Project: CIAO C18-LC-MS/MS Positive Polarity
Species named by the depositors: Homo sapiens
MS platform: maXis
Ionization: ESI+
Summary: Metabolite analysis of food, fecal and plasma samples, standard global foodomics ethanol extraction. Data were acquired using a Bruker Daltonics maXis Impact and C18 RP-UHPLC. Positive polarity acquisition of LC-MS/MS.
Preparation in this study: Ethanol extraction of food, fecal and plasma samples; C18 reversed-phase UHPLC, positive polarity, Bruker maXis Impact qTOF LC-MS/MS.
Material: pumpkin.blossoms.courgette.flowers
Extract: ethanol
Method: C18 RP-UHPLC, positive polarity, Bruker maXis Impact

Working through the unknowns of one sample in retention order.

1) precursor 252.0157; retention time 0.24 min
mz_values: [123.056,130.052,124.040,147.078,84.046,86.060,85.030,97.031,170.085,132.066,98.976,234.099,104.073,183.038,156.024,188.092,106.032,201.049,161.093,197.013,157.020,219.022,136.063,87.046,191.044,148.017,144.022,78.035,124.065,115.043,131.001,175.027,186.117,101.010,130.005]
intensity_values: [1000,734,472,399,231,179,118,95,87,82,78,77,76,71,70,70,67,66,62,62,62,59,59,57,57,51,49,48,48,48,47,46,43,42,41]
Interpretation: Small ions: 86.060 C4H8NO+. No confident formula. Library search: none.

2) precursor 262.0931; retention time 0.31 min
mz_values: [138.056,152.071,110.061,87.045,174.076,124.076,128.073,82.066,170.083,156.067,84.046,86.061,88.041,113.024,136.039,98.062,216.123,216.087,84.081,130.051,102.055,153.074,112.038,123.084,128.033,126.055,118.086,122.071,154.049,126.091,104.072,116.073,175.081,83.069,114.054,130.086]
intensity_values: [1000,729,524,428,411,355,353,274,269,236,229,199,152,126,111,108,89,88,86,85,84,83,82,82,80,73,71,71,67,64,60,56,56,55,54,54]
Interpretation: Precursor loses C6H8O6 to 86.061. Ranked ion formulas (unconfirmed): C10H16NO7+ (64% of fragment height). Top candidate: [M+H]+ of C10H15NO7. Assuming C10H16NO7+: main product ions: 174.076 C7H12NO4+, 156.067 C7H10NO3+, 152.071 C8H10NO2+, 138.056 C7H8NO2+, 136.039 C7H6NO2+, 130.086 C6H12NO2+, 130.051 C5H8NO3+, 126.091 C7H12NO+, 126.055 C6H8NO2+, 124.076 C7H10NO+, 118.086 C5H12NO2+, 113.024 C5H5O3+, 110.061 C6H8NO+, 102.055 C4H8NO2+, 88.041 C3H6NO2+, 87.045 C4H7O2+, 86.061 C4H8NO+, 84.081 C5H10N+, 84.046 C4H6NO+, 82.066 C5H8N+. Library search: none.

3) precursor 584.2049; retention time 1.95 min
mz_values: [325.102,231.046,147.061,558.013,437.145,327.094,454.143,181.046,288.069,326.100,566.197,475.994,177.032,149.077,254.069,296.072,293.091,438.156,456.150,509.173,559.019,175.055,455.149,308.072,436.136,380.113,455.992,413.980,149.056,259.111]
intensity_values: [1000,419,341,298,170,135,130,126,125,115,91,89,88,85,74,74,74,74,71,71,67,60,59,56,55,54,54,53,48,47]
assignment: [null,null,null,null,"C17H29N2O7S2+ (C4H9N3O3 lost)",null,null,"C4H9N2O6+",null,null,"C21H36N5O9S2+ (H2O lost)",null,null,null,null,null,null,null,"C16H30N3O8S2+ (C5H8N2O2 lost)",null,null,null,null,null,null,null,null,null,"C4H9N2O4+",null]
Interpretation: Ion formula probably C21H38N5O10S2+.

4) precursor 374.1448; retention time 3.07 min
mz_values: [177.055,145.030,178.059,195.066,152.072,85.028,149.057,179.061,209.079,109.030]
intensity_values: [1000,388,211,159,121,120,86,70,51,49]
assignment: ["C10H9O3+ (C6H15NO6 lost)","C9H5O2+",null,"C10H11O4+ (C6H13NO5 lost)","C8H10NO2+",null,null,null,null,"C6H5O2+"]
Interpretation: [M+NH4]+ of C16H20O9; a weak lead is COc1cc(C=CC(=O)O)ccc1OC1OC(CO)C(O)C(O)C1O or something close to it.
Ranked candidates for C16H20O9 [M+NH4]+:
  0.58 COc1cc(C=CC(=O)O)ccc1OC1OC(CO)C(O)C(O)C1O
  0.12 Feruloyl Hexoside, COc1cc(C=CC(=O)OC2OC(CO)C(O)C(O)C2O)ccc1O
  0.30 something else

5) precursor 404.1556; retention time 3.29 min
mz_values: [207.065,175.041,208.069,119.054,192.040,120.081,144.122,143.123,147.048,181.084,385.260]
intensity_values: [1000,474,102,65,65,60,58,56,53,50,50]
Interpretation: Ion formula probably C17H26NO10+. This spectrum alone may not be enough to confirm it.

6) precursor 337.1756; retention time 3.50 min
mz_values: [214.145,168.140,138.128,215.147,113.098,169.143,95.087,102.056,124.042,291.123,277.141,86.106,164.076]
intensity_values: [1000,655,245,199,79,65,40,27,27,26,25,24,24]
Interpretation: Small ions: 168.140 C10H18NO+, 138.128 C9H16N+. Ranked ion formulas (unconfirmed): C17H25N2O5+ (59% of fragment height). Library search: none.

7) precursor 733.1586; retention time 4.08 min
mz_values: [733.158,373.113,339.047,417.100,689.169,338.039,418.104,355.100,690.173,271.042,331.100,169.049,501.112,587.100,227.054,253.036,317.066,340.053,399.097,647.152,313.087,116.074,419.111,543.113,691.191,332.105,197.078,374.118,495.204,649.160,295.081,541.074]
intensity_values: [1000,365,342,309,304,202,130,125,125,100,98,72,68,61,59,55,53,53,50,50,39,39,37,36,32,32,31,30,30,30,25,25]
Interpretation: Precursor loses CO2 to 689.169, C6H10O4 to 587.100. No confident formula. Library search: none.

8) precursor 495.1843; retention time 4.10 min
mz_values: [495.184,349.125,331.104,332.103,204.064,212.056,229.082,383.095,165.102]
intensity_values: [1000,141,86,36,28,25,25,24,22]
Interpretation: Ranked ion formulas (unconfirmed): C19H31N2O13+ (91% of fragment height). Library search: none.

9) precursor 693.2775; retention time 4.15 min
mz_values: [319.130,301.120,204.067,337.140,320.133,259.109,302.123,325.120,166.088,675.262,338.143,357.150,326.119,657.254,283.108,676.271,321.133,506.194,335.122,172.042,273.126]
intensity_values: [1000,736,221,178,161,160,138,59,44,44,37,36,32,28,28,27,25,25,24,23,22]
assignment: ["C16H19N2O5+","C16H17N2O4+","C11H10NO3+","C16H21N2O6+",null,"C14H15N2O3+",null,"C18H17N2O4+","C9H12NO2+",null,null,null,null,null,null,null,null,null,null,null,null]
Interpretation: Ion C35H41N4O11+, likely [M+H]+ of C35H40N4O11; structure open. Likely class: Tetrapyrroles and derivatives.
Ranked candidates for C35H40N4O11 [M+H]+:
  0.11 COC(=O)C1C(=O)c2c([nH]c(Cc3[nH]c(C=O)c(C)c3CCO)c2C)C1c1[nH]c(C=C2NC(=O)C(C(O)CO)=C2CO)c(C)c1CCC(=O)O (in silico)
  0.89 something else

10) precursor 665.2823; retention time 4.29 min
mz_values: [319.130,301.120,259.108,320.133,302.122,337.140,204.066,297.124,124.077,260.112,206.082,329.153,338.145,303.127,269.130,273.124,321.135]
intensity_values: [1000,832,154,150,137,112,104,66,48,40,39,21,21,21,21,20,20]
assignment: ["C16H19N2O5+","C16H17N2O4+","C14H15N2O3+",null,null,"C16H21N2O6+","C9H8N4O2+•","C17H17N2O3+","C7H10NO+",null,null,null,null,null,null,null,null]
Interpretation: Ion formula probably C34H41N4O10+. This scan alone may not settle the call.

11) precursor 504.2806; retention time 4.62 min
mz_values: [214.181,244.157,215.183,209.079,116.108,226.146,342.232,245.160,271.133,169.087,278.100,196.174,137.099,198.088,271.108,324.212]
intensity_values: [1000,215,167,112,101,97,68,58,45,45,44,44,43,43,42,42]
assignment: ["C12H24NO2+","C12H22NO4+",null,null,"C6H14NO+","C12H20NO3+",null,null,null,"C9H13O3+",null,null,null,null,null,null]
Interpretation: Ion formula probably C24H42NO10+.

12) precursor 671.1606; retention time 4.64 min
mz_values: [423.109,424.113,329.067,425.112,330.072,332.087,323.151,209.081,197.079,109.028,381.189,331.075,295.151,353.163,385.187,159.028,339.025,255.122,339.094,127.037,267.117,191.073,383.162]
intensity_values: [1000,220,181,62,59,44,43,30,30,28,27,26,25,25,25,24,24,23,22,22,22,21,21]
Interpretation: Ranked ion formulas (unconfirmed): C30H32NaO16+ (97% of fragment height). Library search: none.

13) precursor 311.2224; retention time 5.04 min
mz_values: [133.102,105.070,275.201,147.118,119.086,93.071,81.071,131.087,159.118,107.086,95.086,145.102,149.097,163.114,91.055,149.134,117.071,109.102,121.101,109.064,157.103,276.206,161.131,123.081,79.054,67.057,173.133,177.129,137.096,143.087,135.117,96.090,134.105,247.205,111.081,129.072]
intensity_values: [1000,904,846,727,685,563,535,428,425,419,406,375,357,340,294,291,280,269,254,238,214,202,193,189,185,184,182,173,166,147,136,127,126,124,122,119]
assignment: ["C10H13+ (C8H18O4 lost)","C8H9+",null,"C11H15+ (C7H16O4 lost)","C9H11+ (C9H20O4 lost)","C7H9+","C6H9+","C10H11+ (C8H20O4 lost)","C12H15+ (C6H16O4 lost)","C8H11+","C7H11+","C11H13+ (C7H18O4 lost)","C10H13O+ (C8H18O3 lost)",null,"C7H7+","C11H17+ (C7H14O4 lost)","C9H9+ (C9H22O4 lost)","C8H13+",null,null,"C12H13+ (C6H18O4 lost)",null,null,"C8H11O+ (C10H20O3 lost)","C6H7+",null,null,"C12H17O+ (C6H14O3 lost)",null,"C11H11+ (C7H20O4 lost)","C10H15+ (C8H16O4 lost)",null,null,null,"C7H11O+",null]
Interpretation: Ion C18H31O4+, likely [M+H]+ of C18H30O4; structure open.

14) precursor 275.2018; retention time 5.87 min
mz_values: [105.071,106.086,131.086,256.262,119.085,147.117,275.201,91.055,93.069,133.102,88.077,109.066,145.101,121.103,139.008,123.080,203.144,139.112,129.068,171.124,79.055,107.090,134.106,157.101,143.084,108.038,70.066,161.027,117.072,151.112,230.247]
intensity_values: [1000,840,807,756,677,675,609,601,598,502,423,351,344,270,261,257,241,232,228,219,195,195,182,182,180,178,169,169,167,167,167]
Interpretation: Small ions: 157.101 C12H13+, 147.117 C11H15+, 133.102 C10H13+, 131.086 C10H11+, 109.066 C7H9O+, 105.071 C8H9+, 91.055 C7H7+, 79.055 C6H7+, 70.066 C4H8N+. Commonly read as 91.055 (benzyl or tropylium), 70.066 (proline immonium), though other structures fit. No confident formula. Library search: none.

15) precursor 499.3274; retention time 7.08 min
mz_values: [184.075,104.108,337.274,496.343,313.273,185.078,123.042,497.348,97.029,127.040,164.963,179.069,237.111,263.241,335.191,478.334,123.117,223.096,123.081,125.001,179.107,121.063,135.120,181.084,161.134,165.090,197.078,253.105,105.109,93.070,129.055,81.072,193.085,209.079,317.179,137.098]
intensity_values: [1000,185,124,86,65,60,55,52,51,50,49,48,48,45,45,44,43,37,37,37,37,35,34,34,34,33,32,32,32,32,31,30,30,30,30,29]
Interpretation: Precursor loses C6H10O5 to 337.274. Small ions: 104.108 C5H14NO+, 97.029 C5H5O2+. Commonly read as 104.108 (choline), though other structures fit. No confident formula. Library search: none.
